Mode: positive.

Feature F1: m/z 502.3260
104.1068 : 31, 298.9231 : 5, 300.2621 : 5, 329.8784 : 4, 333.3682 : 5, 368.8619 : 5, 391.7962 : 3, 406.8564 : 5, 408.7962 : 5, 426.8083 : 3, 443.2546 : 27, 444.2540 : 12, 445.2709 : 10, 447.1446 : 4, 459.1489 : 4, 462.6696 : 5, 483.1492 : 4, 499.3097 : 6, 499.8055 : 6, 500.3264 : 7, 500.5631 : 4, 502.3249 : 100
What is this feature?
Ion C24H50NNaO6P+, likely [M+Na]+ of C24H50NO6P; structure open. Retention 7.0 min.

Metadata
Mass spectrometer: maXis
Preparation in this study: Tooth scrapings extracted with 2:1:1 methanol-acetonitrile-water, sonicated, dried, redissolved in 80% methanol; UPLC Kinetex C18, maXis Q-TOF, positive ESI, m/z 50-2000, data-dependent MS/MS.
Run details: clinical group: chronic periodontitis; method: C18 reversed-phase UPLC, maXis Q-TOF, positive ESI; time: baseline (visit 1)
Title: Periodontitis
Tags: periodontitis
